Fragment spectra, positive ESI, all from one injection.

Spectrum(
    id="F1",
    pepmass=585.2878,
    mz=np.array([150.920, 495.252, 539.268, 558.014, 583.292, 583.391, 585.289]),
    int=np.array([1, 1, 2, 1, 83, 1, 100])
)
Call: Tentative composition C24H50KO13+. This scan alone may not settle the call. RT = 3.0 min

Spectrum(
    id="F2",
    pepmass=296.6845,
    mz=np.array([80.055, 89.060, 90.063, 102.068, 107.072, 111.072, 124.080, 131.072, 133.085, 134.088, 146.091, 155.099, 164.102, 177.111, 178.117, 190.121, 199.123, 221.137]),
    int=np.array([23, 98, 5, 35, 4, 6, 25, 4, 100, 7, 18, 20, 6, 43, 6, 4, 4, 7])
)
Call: Low-mass fragments fit 89.060 C4H9O2+. Commonly read as 89.060 (polyethylene glycol unit), though other structures fit. RT = 3.1 min

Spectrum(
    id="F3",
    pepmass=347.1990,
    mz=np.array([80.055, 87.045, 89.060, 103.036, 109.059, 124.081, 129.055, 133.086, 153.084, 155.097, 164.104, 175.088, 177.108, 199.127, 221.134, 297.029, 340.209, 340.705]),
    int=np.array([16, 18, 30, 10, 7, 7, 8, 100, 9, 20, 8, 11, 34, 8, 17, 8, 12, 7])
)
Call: Low-mass fragments fit 89.060 C4H9O2+, 87.045 C4H7O2+. Commonly read as 89.060 (polyethylene glycol unit), though other structures fit. RT = 3.3 min

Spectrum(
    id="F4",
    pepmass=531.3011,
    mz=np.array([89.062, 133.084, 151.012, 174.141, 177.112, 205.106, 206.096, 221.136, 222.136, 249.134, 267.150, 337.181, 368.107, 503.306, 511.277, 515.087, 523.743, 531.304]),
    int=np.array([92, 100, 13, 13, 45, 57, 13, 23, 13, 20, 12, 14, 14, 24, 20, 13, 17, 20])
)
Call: Composition C23H47O13+; not identified further. This scan alone may not settle the call. Much of the strong signal is not assigned to this ion. RT = 3.2 min

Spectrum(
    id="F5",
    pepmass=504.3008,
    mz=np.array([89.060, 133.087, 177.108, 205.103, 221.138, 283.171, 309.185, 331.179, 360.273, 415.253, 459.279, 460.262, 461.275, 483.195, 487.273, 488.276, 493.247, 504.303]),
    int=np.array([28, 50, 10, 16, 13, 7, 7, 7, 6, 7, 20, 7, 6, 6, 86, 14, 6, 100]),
    label=["C4H9O2+", "", "", "", "C10H21O5+", "", "", "", "C19H38NO5+", "C18H39O10+", "C20H43O11+", "", "", "", "C21H43O12+", "", "", "C21H46NO12+ (precursor)"]
)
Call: Tentative composition C21H46NO12+. This scan alone may not settle the call. Confidence 0.80. RT = 3.1 min

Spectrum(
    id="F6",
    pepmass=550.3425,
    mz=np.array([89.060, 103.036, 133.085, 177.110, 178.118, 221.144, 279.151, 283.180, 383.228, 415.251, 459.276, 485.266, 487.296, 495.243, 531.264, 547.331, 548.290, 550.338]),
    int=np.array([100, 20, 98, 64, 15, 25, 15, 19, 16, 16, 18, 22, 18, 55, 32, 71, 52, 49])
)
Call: Tentative composition C23H52NO13+. This scan alone may not settle the call. RT = 3.0 min

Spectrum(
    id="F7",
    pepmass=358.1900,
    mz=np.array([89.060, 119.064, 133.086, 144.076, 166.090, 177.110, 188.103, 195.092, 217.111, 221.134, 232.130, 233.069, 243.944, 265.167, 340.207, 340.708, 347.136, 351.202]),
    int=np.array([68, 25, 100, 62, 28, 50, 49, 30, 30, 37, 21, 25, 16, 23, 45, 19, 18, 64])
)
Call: Low-mass fragments fit 144.076 C5H10N3O2+, 89.060 C4H9O2+. Commonly read as 89.060 (polyethylene glycol unit), though other structures fit. RT = 3.3 min

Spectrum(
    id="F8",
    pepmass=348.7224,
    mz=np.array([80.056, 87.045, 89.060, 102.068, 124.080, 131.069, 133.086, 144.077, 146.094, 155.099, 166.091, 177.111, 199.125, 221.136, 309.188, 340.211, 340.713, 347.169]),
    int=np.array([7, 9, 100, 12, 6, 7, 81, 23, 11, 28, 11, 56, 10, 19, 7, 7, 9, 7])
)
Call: Low-mass fragments fit 89.060 C4H9O2+. Commonly read as 89.060 (polyethylene glycol unit), though other structures fit. RT = 3.2 min

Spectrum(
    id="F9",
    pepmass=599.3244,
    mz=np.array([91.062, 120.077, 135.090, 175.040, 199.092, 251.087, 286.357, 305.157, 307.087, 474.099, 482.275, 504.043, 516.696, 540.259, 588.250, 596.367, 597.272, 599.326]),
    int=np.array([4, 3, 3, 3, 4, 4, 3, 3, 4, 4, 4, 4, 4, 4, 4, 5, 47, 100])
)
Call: Tentative composition C25H52NaO14+. Another ion of the same compound would help confirm this. RT = 3.1 min

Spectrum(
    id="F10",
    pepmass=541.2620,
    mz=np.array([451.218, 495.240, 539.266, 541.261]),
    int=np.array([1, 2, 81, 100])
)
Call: Tentative composition C22H46KO12+. This scan alone may not settle the call. RT = 2.9 min

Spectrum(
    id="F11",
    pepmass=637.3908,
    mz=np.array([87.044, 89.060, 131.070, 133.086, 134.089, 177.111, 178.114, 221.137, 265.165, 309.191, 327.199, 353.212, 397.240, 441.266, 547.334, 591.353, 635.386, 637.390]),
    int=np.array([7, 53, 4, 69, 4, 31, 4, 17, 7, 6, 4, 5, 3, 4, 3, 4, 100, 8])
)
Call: [M+H]+ of C28H58O15; best candidate, uncertain: HO-PEG14-OH, OCCOCCOCCOCCOCCOCCOCCOCCOCCOCCOCCOCCOCCOCCO. The selected precursor is its M+2 isotope peak. Confidence 0.52. RT = 3.2 min

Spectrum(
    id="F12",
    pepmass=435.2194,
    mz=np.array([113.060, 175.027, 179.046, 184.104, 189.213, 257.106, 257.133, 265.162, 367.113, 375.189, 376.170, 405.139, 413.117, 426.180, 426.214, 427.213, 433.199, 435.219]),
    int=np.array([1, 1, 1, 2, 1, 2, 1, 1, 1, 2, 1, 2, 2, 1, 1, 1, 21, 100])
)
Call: Tentative composition C18H36NaO10+. Another ion of the same compound would help confirm this. RT = 3.1 min

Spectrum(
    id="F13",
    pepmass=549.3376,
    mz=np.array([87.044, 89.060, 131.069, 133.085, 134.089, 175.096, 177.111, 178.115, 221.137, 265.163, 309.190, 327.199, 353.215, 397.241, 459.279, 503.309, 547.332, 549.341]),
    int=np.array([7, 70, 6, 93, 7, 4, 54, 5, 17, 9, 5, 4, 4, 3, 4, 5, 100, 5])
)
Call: Low-mass fragments fit 89.060 C4H9O2+, 87.044 C4H7O2+. Commonly read as 89.060 (polyethylene glycol unit), though other structures fit. RT = 3.0 min

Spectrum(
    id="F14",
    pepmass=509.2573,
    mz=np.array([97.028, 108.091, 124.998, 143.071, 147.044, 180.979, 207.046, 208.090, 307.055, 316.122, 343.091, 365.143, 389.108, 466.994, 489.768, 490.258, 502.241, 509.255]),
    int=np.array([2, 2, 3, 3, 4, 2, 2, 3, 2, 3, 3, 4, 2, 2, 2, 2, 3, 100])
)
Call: Tentative composition C21H42NaO12+. Another ion of the same compound would help confirm this. RT = 3.1 min

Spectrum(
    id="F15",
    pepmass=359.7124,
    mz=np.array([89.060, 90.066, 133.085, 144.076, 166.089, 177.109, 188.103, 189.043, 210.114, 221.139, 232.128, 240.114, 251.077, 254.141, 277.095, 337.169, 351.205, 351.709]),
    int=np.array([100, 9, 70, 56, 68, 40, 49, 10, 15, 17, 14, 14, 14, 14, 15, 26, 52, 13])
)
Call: Low-mass fragments fit 144.076 C5H10N3O2+, 89.060 C4H9O2+. Commonly read as 89.060 (polyethylene glycol unit), though other structures fit. RT = 3.2 min

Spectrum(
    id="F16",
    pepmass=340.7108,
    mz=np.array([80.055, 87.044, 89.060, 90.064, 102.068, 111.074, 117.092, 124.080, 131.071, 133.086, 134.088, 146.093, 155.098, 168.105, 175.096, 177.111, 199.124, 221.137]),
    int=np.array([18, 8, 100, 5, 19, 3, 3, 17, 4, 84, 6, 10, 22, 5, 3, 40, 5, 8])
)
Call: Low-mass fragments fit 89.060 C4H9O2+, 87.044 C4H7O2+. Commonly read as 89.060 (polyethylene glycol unit), though other structures fit. RT = 3.2 min

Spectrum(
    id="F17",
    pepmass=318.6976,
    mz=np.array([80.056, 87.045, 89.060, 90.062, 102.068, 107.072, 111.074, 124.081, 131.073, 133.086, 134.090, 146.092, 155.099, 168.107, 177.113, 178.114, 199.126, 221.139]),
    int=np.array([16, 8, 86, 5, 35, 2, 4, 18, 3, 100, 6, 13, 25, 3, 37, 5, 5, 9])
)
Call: Low-mass fragments fit 89.060 C4H9O2+, 87.045 C4H7O2+. Commonly read as 89.060 (polyethylene glycol unit), though other structures fit. RT = 3.2 min

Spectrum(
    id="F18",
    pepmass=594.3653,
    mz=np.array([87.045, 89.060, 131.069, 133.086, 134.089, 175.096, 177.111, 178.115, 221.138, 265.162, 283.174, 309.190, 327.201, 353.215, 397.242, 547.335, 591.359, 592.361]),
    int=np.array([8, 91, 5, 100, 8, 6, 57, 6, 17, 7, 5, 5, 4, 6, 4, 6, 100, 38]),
    label=["C4H7O2+", "C4H9O2+", "C6H11O3+", "", "", "C8H15O4+", "", "", "C10H21O5+", "", "C12H27O7+", "C14H29O7+", "C14H31O8+", "", "", "C24H51O13+", "", ""]
)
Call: C25H56NO14+; most likely C25H52O14 as [M+NH4]+. No structure assigned. Likely class: Organooxygen compounds. Confidence 0.89. RT = 3.1 min.
Chance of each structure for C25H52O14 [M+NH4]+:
OCCOCCOCCOCCOCCOCCOCCOCCOCCOCCOCCOCCOCO (in silico) (0.08)
OCCOCCOCCOCCOCCOCCOCCOCCOCCOCCOCCOCC(O)CO (in silico) (0.05)
not listed (0.87)

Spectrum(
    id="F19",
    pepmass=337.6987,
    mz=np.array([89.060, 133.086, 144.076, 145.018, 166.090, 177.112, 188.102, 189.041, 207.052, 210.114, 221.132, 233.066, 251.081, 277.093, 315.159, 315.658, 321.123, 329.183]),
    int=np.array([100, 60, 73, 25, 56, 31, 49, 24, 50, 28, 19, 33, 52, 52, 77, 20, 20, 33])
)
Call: Low-mass fragments fit 89.060 C4H9O2+. Commonly read as 89.060 (polyethylene glycol unit), though other structures fit. RT = 3.2 min

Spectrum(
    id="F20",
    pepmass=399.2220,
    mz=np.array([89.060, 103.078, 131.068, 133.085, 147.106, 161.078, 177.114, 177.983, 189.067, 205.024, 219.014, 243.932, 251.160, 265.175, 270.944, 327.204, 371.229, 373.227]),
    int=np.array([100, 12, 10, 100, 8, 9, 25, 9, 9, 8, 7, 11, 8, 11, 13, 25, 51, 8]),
    label=["C4H9O2+", "", "", "", "", "", "", "", "", "", "", "", "", "", "", "", "C16H35O9+", ""]
)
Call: C17H35O10+; most likely C17H34O10 as [M+H]+. No structure assigned. Confidence 0.74. RT = 2.9 min.
Chance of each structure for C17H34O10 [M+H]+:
O=C(O)CCOCCOCCOCCOCCOCCOCCOCCO (0.45)
COC(=O)COCCOCCOCCOCCOCCOCCOCCO (0.03)
not listed (0.52)

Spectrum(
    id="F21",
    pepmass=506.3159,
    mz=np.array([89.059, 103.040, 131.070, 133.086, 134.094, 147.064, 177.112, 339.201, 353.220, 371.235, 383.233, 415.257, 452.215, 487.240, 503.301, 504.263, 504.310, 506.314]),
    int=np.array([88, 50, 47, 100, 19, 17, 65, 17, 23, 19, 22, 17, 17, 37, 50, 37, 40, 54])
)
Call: C21H48NO12+; most likely C21H44O12 as [M+NH4]+. No structure assigned. RT = 2.9 min

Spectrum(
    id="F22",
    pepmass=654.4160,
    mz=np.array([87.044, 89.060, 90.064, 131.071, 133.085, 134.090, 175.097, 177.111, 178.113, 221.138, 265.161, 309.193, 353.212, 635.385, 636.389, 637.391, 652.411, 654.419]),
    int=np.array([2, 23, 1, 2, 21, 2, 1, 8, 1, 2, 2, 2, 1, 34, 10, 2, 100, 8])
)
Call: [M+NH4]+ of C28H58O15; best candidate, uncertain: HO-PEG14-OH, OCCOCCOCCOCCOCCOCCOCCOCCOCCOCCOCCOCCOCCOCCO. The selected precursor is its M+2 isotope peak. Confidence 0.68. RT = 3.2 min

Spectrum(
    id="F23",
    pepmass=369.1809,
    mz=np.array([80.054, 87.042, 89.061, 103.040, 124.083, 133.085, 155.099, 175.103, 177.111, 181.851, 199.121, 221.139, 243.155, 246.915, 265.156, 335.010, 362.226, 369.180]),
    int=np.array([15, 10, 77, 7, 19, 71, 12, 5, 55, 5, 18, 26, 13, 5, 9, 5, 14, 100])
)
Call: Tentative composition C21H25N2O4+. This scan alone may not settle the call. RT = 3.3 min

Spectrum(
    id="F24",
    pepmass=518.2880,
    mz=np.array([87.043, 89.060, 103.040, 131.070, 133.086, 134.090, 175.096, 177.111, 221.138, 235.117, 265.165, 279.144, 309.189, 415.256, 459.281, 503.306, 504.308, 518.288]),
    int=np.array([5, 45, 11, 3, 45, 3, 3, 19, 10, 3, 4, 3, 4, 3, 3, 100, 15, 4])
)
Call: Low-mass fragments fit 103.040 C4H7O3+, 89.060 C4H9O2+, 87.043 C4H7O2+. Commonly read as 89.060 (polyethylene glycol unit), though other structures fit. RT = 3.0 min

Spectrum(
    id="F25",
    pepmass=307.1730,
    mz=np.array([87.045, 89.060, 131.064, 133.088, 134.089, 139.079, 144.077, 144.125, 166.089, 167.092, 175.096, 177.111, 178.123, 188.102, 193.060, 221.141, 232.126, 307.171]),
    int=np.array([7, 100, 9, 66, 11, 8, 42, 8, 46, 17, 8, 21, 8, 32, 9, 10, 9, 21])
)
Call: Low-mass fragments fit 89.060 C4H9O2+, 87.045 C4H7O2+. Commonly read as 89.060 (polyethylene glycol unit), though other structures fit. RT = 3.1 min

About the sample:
Species: Homo sapiens
MS platform: maXis
Study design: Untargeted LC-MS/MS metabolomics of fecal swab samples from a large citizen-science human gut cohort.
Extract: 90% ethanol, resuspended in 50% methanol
Material: feces
Title: AmericanGut3K dataset
Keywords: Fecal
